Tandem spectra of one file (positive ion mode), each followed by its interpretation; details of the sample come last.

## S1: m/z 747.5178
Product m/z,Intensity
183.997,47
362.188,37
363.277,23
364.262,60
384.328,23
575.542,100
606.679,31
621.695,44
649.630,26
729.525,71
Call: Best ion formula, uncertain: C40H76O10P+. This scan alone may not settle the call. Eluted at 43.2 min.

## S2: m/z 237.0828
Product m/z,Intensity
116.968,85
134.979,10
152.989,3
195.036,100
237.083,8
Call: Probably not a sample metabolite as such: calcium adduct ion, CaC8H21O3S+. Eluted at 42.7 min.

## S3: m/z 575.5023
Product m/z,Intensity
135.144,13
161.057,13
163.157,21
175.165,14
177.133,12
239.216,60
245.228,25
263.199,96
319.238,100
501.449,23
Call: Composition C37H67O4+; not identified further. This scan alone may not settle the call. Eluted at 42.5 min.

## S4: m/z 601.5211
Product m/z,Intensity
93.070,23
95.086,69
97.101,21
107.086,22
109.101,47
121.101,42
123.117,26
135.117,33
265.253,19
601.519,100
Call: C39H69O4+; most likely C39H70O5 as [M+H-H2O]+. No structure assigned. Eluted at 44.2 min.
Peak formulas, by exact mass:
- 93.070 C7H9+
- 95.086 C7H11+
- 97.101 C7H13+
- 107.086 C8H11+
- 109.101 C8H13+
- 121.101 C9H13+
- 123.117 C9H15+
- 135.117 C10H15+
- 265.253 C18H33O+
- 601.519 C39H69O4+ (precursor)

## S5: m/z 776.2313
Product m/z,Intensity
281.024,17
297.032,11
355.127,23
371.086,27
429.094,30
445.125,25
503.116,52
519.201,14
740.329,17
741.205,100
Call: Reads as siloxane background ion. This scan alone may not settle the call. Eluted at 42.6 min.

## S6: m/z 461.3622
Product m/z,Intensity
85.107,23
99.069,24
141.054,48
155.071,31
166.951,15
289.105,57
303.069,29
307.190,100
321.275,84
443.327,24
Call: Best ion formula, uncertain: C29H49O4+. Much of the strong signal is not assigned to this ion. Eluted at 43.7 min.

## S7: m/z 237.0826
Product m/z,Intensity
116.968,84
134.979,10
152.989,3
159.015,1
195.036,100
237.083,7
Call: Probably not a sample metabolite as such: calcium adduct ion, CaC8H21O3S+. Eluted at 43.9 min.

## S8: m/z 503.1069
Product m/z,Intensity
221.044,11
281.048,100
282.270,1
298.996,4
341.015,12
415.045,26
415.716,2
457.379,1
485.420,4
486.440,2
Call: Reads as siloxane background ion. This scan alone may not settle the call. Eluted at 42.9 min.

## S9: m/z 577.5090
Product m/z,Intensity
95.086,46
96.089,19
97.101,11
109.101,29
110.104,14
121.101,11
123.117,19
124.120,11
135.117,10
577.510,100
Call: Candidate ion formulas, none certain: C39H65N2O+ (64% of fragment height). Low-mass fragments fit 135.117 C10H15+, 123.117 C9H15+, 121.101 C9H13+, 109.101 C8H13+, 97.101 C7H13+, 95.086 C7H11+. Eluted at 42.2 min.

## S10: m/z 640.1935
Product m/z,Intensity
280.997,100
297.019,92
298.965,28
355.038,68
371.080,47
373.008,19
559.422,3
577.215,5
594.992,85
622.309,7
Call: Reads as siloxane background ion. This scan alone may not settle the call. Eluted at 42.5 min.

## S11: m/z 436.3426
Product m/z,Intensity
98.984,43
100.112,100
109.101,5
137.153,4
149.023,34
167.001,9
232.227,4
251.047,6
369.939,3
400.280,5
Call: Best ion formula, uncertain: C26H46NO4+. This ion alone may not settle the call. Eluted at 44.2 min.
Peak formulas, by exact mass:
- 109.101 C8H13+
- 149.023 C8H5O3+

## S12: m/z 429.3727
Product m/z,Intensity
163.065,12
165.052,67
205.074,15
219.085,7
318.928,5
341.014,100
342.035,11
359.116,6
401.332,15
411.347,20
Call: Best ion formula, uncertain: C29H49O2+. This scan alone may not settle the call. Much of the strong signal is not assigned to this ion. Eluted at 43.1 min.

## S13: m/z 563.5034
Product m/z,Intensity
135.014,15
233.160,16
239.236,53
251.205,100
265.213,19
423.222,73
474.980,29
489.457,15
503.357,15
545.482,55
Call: Best ion formula, uncertain: C36H67O4+. Eluted at 44.2 min.

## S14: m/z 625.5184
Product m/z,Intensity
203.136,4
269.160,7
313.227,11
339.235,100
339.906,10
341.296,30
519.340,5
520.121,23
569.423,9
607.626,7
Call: Composition C41H69O4+; not identified further. This scan alone may not settle the call. Eluted at 44.0 min.

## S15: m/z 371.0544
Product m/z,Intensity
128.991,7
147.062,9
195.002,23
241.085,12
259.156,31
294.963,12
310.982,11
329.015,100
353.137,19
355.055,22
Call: Reads as metal adduct ion. This scan alone may not settle the call. Eluted at 42.0 min.

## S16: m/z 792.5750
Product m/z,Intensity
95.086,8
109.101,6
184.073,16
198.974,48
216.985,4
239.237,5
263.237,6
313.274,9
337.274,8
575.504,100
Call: Best ion formula, uncertain: C42H83NO10P+. Eluted at 43.2 min.
Peak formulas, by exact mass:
- 95.086 C7H11+
- 109.101 C8H13+
- 184.073 C5H15NO4P+
- 239.237 C16H31O+
- 263.237 C18H31O+
- 313.274 C19H37O3+
- 337.274 C21H37O3+
- 575.504 C37H67O4+

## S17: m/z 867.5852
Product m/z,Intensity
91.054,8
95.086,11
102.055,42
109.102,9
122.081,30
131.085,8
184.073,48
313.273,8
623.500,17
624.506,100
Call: Best ion formula, uncertain: C47H84N2O10P+. This scan alone may not settle the call. Eluted at 42.4 min.
Peak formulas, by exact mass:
- 91.054 C7H7+
- 95.086 C7H11+
- 102.055 C4H8NO2+
- 109.102 C8H13+
- 122.081 C4H12NO3+
- 131.085 C10H11+
- 184.073 C5H15NO4P+
- 313.273 C19H37O3+

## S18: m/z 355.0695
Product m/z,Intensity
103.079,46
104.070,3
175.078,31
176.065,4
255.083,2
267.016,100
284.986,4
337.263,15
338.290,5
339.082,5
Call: Reads as siloxane background ion. This scan alone may not settle the call. Eluted at 43.0 min.

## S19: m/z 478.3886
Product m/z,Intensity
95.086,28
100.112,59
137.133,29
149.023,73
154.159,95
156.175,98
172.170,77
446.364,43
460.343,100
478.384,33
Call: Composition C29H52NO4+; not identified further. This ion alone may not settle the call. Eluted at 43.7 min.
Peak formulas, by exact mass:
- 95.086 C7H11+
- 137.133 C10H17+
- 149.023 C8H5O3+
- 154.159 C10H20N+
- 156.175 C10H22N+
- 172.170 C10H22NO+
- 446.364 C28H48NO3+ (CH4O lost)
- 478.384 C29H52NO4+ (precursor)

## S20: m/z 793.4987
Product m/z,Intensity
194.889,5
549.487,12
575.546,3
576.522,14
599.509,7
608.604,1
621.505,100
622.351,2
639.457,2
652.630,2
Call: C42H75NaO10P+; most likely C42H75O10P as [M+Na]+. No structure assigned. Likely class: Glycerophospholipids. This scan alone may not settle the call. Eluted at 41.9 min.
Peak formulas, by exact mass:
- 621.505 C36H70NaO6+

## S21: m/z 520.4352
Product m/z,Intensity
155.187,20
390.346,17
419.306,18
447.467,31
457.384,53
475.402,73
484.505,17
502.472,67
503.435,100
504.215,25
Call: Best ion formula, uncertain: C32H58NO4+. Eluted at 41.8 min.

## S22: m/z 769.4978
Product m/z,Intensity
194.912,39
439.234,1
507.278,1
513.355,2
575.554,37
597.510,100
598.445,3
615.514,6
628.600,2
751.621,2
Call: Best ion formula, uncertain: C40H75NaO10P+. This ion alone may not settle the call. Eluted at 42.2 min.
Peak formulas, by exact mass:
- 615.514 C36H72O5P+

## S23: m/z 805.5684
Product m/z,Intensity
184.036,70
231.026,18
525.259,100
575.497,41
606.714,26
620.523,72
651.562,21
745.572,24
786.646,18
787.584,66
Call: Best ion formula, uncertain: C42H82N2O10P+. This scan alone may not settle the call. Eluted at 42.3 min.

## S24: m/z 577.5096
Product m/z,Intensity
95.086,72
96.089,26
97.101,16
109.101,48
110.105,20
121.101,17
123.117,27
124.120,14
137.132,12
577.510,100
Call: Low-mass fragments fit 137.132 C10H17+, 123.117 C9H15+, 121.101 C9H13+, 109.101 C8H13+, 97.101 C7H13+, 95.086 C7H11+. Eluted at 43.3 min.

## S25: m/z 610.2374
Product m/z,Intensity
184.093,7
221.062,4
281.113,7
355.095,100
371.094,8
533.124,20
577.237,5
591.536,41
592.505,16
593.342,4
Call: Reads as siloxane background ion. This scan alone may not settle the call. Eluted at 44.6 min.

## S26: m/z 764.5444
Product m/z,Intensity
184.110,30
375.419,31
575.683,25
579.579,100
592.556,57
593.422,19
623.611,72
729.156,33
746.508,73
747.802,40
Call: Best ion formula, uncertain: C40H79NO10P+. This scan alone may not settle the call. Eluted at 43.0 min.

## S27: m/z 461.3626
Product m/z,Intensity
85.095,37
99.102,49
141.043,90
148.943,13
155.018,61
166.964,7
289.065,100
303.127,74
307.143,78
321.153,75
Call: Best ion formula, uncertain: C29H49O4+. This ion alone may not settle the call. Much of the strong signal is not assigned to this ion. Eluted at 44.7 min.

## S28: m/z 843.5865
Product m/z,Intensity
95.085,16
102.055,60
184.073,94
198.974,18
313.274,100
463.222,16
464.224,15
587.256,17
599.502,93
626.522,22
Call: Low-mass fragments fit 102.055 C4H8NO2+, 95.085 C7H11+. Eluted at 43.3 min.

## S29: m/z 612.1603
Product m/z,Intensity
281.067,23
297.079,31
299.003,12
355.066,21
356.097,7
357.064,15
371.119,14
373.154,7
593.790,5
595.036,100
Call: Reads as siloxane background ion. This scan alone may not settle the call. Eluted at 42.4 min.

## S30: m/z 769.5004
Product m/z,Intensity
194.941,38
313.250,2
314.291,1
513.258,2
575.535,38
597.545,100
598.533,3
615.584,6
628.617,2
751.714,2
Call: Best ion formula, uncertain: C42H74O10P+. This scan alone may not settle the call. Eluted at 43.3 min.

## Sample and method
Organism or sample type: Mus musculus
Acquired on: LTQ Orbitrap Velos Pro
Sample: material: lung; time: 1 days; method: lipidomics LC-MS/MS positive mode, LTQ Orbitrap Velos Pro
Data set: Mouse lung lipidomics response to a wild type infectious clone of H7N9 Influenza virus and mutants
